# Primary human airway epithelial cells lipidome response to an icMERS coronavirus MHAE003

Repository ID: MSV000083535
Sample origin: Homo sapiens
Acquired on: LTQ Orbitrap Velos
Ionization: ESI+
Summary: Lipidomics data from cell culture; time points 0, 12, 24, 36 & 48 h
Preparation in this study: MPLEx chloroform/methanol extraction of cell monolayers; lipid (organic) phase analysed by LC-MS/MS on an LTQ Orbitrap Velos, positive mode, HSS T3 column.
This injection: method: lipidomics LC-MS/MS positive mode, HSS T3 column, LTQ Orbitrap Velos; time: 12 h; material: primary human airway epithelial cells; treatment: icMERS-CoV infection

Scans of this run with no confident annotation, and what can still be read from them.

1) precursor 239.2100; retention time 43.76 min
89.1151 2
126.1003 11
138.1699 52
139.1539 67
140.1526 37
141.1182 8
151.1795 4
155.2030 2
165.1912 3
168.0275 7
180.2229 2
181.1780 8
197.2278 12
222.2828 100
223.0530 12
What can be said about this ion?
Composition C14H27N2O+; not identified further. A better scan would help confirm this. Some main peaks are unassigned, so the spectrum may be mixed.

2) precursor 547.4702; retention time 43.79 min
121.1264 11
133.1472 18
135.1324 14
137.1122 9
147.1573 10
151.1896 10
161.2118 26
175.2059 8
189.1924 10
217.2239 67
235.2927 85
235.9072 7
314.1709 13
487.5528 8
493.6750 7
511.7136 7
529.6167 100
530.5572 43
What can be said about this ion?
Composition C35H63O4+; not identified further. A better scan would help confirm this.

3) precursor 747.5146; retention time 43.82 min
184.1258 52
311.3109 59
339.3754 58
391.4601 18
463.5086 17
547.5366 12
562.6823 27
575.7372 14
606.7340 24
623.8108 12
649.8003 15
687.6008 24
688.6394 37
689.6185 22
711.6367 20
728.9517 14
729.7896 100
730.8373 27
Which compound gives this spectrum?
Best ion formula, uncertain: C40H76O10P+. This ion alone may not settle the call. Some main peaks are unassigned, so the spectrum may be mixed.

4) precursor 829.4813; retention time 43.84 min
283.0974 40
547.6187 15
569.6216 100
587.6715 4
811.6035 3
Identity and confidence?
Composition C41H75NaO13P+; not identified further. A better scan would help confirm this. Some main peaks are unassigned, so the spectrum may be mixed.

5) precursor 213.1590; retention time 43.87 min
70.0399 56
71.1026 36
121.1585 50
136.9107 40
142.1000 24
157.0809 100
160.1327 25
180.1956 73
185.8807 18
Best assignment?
Best ion formula, uncertain: C11H21N2O2+. Some main peaks are unassigned, so the spectrum may be mixed.

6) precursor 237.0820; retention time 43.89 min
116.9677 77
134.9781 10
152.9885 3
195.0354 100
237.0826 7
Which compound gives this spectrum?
Likely calcium adduct ion: CaC8H21O3S+. (p = 0.93)

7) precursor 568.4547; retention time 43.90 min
123.1165 23 C9H15+
311.2937 9 C20H39O2+
328.3199 4 C20H42NO2+
368.3509 100 C23H46NO2+
394.3669 5 C25H48NO2+ (C8H14O4 lost)
568.4545 32 C33H62NO6+ precursor
What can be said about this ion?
C33H62NO6+; most likely C33H61NO6 as [M+H]+. No structure assigned. (p = 0.83).
Structure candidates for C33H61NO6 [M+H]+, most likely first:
0.21 CCCCCCCCCCCCCCCCCC(=O)OCCN1C(C)(C)CC(OC(=O)CCC(=O)O)CC1(C)C (in silico)
0.79 other

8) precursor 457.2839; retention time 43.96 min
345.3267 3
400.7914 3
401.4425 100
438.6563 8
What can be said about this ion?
Best ion formula, uncertain: C28H42O3P+. A better scan would help confirm this. Some main peaks are unassigned, so the spectrum may be mixed.

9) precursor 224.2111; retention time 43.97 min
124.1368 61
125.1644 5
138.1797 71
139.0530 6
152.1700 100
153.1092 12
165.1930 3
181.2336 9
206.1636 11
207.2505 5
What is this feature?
Composition C13H26N3+; not identified further. A better scan would help confirm this. Some main peaks are unassigned, so the spectrum may be mixed.

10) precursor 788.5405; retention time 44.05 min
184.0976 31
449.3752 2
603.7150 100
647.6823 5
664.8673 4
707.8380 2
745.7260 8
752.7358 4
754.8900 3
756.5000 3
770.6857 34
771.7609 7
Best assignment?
Best ion formula, uncertain: C42H79NO10P+. Some main peaks are unassigned, so the spectrum may be mixed.

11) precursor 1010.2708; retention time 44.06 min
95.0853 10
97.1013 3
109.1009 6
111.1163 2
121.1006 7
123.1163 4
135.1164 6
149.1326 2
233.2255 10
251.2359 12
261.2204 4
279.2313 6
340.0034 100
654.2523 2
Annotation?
Low-mass fragments fit 135.1164 C10H15+, 121.1006 C9H13+, 109.1009 C8H13+, 95.0853 C7H11+. No formula scored well. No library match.

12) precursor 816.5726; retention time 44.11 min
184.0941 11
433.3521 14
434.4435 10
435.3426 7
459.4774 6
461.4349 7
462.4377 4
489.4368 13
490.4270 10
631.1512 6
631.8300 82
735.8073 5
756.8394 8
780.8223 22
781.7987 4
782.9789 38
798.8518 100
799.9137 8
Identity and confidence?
Best ion formula, uncertain: C44H83NO10P+. A better scan would help confirm this. Some main peaks are unassigned, so the spectrum may be mixed.

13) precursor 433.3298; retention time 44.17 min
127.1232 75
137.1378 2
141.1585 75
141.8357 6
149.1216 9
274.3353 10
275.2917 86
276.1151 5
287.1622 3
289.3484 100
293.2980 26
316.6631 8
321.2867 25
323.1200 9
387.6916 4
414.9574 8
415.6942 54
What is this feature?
Best ion formula, uncertain: C27H45O4+. A better scan would help confirm this. Some main peaks are unassigned, so the spectrum may be mixed.

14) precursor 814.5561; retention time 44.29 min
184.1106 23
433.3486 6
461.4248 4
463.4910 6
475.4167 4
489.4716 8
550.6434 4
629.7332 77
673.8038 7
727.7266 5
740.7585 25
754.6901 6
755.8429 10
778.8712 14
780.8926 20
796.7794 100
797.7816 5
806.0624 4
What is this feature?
Best ion formula, uncertain: C44H81NO10P+. This ion alone may not settle the call. Some main peaks are unassigned, so the spectrum may be mixed.

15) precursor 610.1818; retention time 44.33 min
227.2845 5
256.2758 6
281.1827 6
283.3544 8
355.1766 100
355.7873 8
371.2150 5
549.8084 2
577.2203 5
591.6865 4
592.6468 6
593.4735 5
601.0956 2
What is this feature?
Reads as siloxane background ion. A better scan would help confirm this. (p = 0.93)

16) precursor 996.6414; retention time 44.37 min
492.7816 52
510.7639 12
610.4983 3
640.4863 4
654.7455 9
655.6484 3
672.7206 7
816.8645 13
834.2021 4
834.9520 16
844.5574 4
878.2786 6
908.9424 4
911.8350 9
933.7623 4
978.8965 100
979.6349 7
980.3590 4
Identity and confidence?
Best ion formula, uncertain: C50H94NO18+. This ion alone may not settle the call. Some main peaks are unassigned, so the spectrum may be mixed.

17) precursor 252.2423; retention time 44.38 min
138.1266 100 C9H16N+ (C6H14N2 lost)
138.9552 6
140.1873 66
140.9962 4
155.9279 2
195.9807 6
What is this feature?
Best ion formula, uncertain: C15H30N3+. A better scan would help confirm this. (p = 0.75)

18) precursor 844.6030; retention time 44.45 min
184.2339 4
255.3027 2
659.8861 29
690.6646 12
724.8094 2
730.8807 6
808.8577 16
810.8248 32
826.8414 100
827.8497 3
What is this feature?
Best ion formula, uncertain: C46H87NO10P+. A better scan would help confirm this. Some main peaks are unassigned, so the spectrum may be mixed.

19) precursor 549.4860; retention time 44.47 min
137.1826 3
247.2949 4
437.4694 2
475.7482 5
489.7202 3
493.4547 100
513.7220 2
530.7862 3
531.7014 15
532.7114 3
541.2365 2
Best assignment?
Composition C35H65O4+; not identified further. A better scan would help confirm this. Some main peaks are unassigned, so the spectrum may be mixed.

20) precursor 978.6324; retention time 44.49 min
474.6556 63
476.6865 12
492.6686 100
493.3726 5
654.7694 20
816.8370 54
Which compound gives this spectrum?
Composition C50H92NO17+; not identified further. A better scan would help confirm this. Some main peaks are unassigned, so the spectrum may be mixed.

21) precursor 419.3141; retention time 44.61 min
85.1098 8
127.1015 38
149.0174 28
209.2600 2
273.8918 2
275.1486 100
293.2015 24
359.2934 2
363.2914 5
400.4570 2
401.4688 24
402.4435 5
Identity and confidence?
Composition C26H43O4+; not identified further. A better scan would help confirm this. Some main peaks are unassigned, so the spectrum may be mixed.

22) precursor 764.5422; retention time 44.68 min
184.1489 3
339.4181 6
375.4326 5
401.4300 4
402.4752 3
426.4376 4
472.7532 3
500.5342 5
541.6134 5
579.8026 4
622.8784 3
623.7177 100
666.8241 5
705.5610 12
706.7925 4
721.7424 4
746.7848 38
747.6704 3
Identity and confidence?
Best ion formula, uncertain: C40H79NO10P+. Some main peaks are unassigned, so the spectrum may be mixed.

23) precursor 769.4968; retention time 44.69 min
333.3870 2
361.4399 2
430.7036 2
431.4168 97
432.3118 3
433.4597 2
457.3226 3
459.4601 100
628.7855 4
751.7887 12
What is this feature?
Best ion formula, uncertain: C40H75NaO10P+. This ion alone may not settle the call.

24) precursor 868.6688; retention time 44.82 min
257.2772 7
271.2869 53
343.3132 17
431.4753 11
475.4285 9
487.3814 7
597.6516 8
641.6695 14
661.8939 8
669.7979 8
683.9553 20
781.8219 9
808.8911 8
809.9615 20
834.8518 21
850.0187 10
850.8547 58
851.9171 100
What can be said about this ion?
Best ion formula, uncertain: C46H94NO13+. A better scan would help confirm this. Some main peaks are unassigned, so the spectrum may be mixed.

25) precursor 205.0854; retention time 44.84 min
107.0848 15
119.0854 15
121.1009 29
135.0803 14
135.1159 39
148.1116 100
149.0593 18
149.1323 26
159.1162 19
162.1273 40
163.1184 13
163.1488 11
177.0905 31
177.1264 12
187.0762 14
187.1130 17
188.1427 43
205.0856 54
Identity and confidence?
Best ion formula, uncertain: C12H13O3+. A better scan would help confirm this.
